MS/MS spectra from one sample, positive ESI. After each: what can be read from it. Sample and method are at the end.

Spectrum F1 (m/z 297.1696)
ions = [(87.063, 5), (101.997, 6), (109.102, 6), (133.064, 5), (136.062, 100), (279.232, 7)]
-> Best ion formula, uncertain: C16H25O5+. This ion alone may not settle the call. Some main peaks are unassigned, so the spectrum may be mixed. The spectrum may be mixed. Eluted at 40 s. Energy setting: 30.

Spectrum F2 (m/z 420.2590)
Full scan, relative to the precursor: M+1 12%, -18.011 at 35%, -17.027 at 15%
ions = [(55.737, 12), (60.081, 100, "C3H10N+"), (62.553, 11), (70.778, 10), (73.677, 10), (74.761, 9), (80.048, 9, "C5H6N+"), (82.128, 10), (88.817, 9), (102.128, 16, "C6H16N+"), (276.509, 10)]
-> Best ion formula, uncertain: C20H38NO8+. This scan alone may not settle the call. Estimated probability 0.89. Eluted at 41 s. Energy setting: 30.

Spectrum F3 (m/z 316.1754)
ions = [(56.900, 5), (58.065, 45, "C3H8N+"), (60.081, 44, "C3H10N+"), (62.060, 11, "C2H8NO+"), (64.097, 5), (72.081, 7, "C4H10N+"), (81.070, 10, "C6H9+"), (102.091, 100, "C5H12NO+"), (102.128, 51, "C6H16N+"), (103.131, 7), (115.039, 11, "C5H7O3+"), (123.117, 70, "C9H15+ (C6H11NO6 lost)"), (128.107, 7, "C7H14NO+ (C8H12O5 lost)"), (140.143, 90, "C9H18N+ (C6H8O6 lost)"), (159.065, 17, "C7H11O4+ (C8H15NO2 lost)"), (176.091, 34, "C7H14NO4+ (C8H12O2 lost)"), (184.169, 8, "C11H22NO+ (C4H4O5 lost)"), (202.106, 9, "C9H16NO4+ (C6H10O2 lost)"), (216.123, 32, "C10H18NO4+ (C5H8O2 lost)"), (224.227, 5)]
-> Best ion formula, uncertain: C15H26NO6+. Estimated probability 0.85. The spectrum may be mixed. Eluted at 41 s. Energy setting: 30.

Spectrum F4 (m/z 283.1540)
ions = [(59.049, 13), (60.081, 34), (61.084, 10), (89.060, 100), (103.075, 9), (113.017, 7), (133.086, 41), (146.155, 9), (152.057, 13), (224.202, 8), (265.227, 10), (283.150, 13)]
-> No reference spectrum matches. No formula scored well. Small ions: 133.086 C6H13O3+, 103.075 C5H11O2+, 89.060 C4H9O2+, 60.081 C3H10N+, 59.049 C3H7O+. Possible markers: 133.086 (polyethylene glycol unit), 89.060 (polyethylene glycol unit). The spectrum may be mixed. Eluted at 41 s. Energy setting: 30.

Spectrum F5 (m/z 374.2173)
ions = [(59.078, 14), (60.081, 100, "C3H10N+"), (102.127, 55, "C6H16N+"), (118.122, 18, "C6H16NO+")]
-> Best ion formula, uncertain: C18H32NO7+. This scan alone may not settle the call. Estimated probability 0.83. The spectrum may be mixed. Eluted at 41 s. Energy setting: 30.

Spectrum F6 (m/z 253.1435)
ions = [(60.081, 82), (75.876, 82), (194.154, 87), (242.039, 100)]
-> Best ion formula, uncertain: C14H21O4+. This scan alone may not settle the call. The spectrum may be mixed. Eluted at 41 s. Energy setting: 30.

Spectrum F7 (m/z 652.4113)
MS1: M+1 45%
ions = [(89.060, 100, "C4H9O2+ (piece *CCOCCO)"), (133.085, 81, "C6H13O3+ (piece *CCOCCOCCO)"), (177.112, 17, "C8H17O4+ (piece *CCOCCOCCOCCO)"), (184.073, 24, "C9H12O4+•"), (231.807, 14), (453.461, 18), (641.925, 20)]
-> Likely HO-PEG14-OH, OCCOCCOCCOCCOCCOCCOCCOCCOCCOCCOCCOCCOCCOCCO (C28H58O15, [M+NH4]+). Likely class: Organooxygen compounds. Estimated probability 0.82. Eluted at 41 s. Energy setting: 30.
Chance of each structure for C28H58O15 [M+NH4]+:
HO-PEG14-OH, OCCOCCOCCOCCOCCOCCOCCOCCOCCOCCOCCOCCOCCOCCO: 82%
none of these: 18%

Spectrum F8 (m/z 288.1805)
ions = [(58.065, 23, "C3H8N+"), (60.081, 100, "C3H10N+"), (88.075, 43, "C4H10NO+"), (102.127, 82, "C6H16N+ (C8H10O5 lost)"), (106.086, 66, "C4H12NO2+ (C10H14O3 lost)"), (157.098, 26), (265.075, 26), (288.181, 60, "C14H26NO5+ (precursor)")]
-> Best ion formula, uncertain: C14H26NO5+. This scan alone may not settle the call. Estimated probability 0.90. The spectrum may be mixed. Eluted at 41 s. Energy setting: 30.

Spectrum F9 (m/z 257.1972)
ions = [(63.053, 6), (72.889, 6), (98.096, 10, "C6H12N+ (C6H13N3O2 lost)"), (102.128, 6, "C6H16N+ (C6H9N3O2 lost)"), (112.076, 11, "C6H10NO+ (C6H15N3O lost)"), (114.091, 8, "C6H12NO+ (C6H13N3O lost)"), (116.070, 15, "C5H10NO2+ (C7H15N3 lost)"), (116.107, 25, "C6H14NO+ (C6H11N3O lost)"), (123.117, 10, "C9H15+ (C3H10N4O2 lost)"), (142.123, 20, "C8H16NO+ (C4H9N3O lost)"), (155.118, 8, "C8H15N2O+ (C4H10N2O lost)"), (156.138, 8, "C9H18NO+ (C3H7N3O lost)"), (157.133, 47, "C8H17N2O+ (C4H8N2O lost)"), (172.144, 16, "C8H18N3O+ (C4H7NO lost)"), (198.124, 100, "C9H16N3O2+ (C3H9N lost)"), (240.196, 8)]
-> C12H25N4O2+; most likely C12H24N4O2 as [M+H]+. No structure assigned. Estimated probability 0.73. The spectrum may be mixed. Eluted at 41 s. Energy setting: 30.

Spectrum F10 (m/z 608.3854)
ions = [(89.060, 100, "C4H9O2+"), (133.086, 68, "C6H13O3+"), (177.112, 19, "C8H17O4+"), (184.073, 26, "C9H12O4+•"), (280.875, 15)]
-> Tentatively HO-PEG13-OH, OCCOCCOCCOCCOCCOCCOCCOCCOCCOCCOCCOCCOCCO (C26H54O14, [M+NH4]+). Estimated probability 0.65. Eluted at 41 s. Energy setting: 30.
Chance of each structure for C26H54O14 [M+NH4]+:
HO-PEG13-OH, OCCOCCOCCOCCOCCOCCOCCOCCOCCOCCOCCOCCOCCO: 65%
none of these: 35%

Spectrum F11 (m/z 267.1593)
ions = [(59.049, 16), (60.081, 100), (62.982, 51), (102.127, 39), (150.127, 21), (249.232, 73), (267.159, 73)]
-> The ion is C15H23O4+. This scan alone may not settle the call. The spectrum may be mixed. Eluted at 41 s. Energy setting: 30.

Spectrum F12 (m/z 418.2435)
ions = [(55.929, 17), (60.081, 100, "C3H10N+"), (60.991, 19, "CHO3+"), (69.026, 15), (102.128, 41, "C6H16N+"), (118.123, 22, "C6H16NO+"), (119.085, 78, "C9H11+"), (120.044, 18, "C7H6NO+"), (120.089, 68), (385.863, 15)]
-> Best ion formula, uncertain: C20H36NO8+. This scan alone may not settle the call. Estimated probability 0.84. The spectrum may be mixed. Eluted at 41 s. Energy setting: 30.

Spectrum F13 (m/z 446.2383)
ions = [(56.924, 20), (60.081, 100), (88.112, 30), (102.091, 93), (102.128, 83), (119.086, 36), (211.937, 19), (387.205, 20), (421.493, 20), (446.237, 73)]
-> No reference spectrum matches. Tentative formulas, best first: C21H36NO9+, score 0.84. Small ions: 119.086 C9H11+, 102.128 C6H16N+, 102.091 C5H12NO+, 88.112 C5H14N+, 60.081 C3H10N+. Eluted at 41 s. Energy setting: 30.

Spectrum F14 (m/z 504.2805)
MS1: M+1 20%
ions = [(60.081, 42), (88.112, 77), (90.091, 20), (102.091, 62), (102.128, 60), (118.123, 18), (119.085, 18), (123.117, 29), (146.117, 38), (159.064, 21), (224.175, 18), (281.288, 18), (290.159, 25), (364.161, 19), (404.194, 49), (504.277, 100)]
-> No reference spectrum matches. No formula scored well. Small ions: 146.117 C7H16NO2+, 123.117 C9H15+, 119.085 C9H11+, 118.123 C6H16NO+, 102.128 C6H16N+, 102.091 C5H12NO+, 90.091 C4H12NO+, 88.112 C5H14N+, 60.081 C3H10N+. Eluted at 42 s. Energy setting: 30.

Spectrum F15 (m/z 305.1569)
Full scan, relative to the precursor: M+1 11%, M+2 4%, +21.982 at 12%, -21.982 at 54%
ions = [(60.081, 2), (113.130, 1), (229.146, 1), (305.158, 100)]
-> Best ion formula, uncertain: C12H26NaO7+. This ion alone may not settle the call. Eluted at 42 s. Energy setting: 30.

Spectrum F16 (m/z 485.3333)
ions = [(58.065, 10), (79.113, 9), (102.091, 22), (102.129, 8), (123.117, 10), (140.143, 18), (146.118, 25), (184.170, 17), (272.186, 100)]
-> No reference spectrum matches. No formula scored well. Small ions: 140.143 C9H18N+, 123.117 C9H15+, 102.091 C5H12NO+, 58.065 C3H8N+. Eluted at 42 s. Energy setting: 30.

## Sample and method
Mass spectrometer: Thermo Orbitrap ID-X Tribrid
Study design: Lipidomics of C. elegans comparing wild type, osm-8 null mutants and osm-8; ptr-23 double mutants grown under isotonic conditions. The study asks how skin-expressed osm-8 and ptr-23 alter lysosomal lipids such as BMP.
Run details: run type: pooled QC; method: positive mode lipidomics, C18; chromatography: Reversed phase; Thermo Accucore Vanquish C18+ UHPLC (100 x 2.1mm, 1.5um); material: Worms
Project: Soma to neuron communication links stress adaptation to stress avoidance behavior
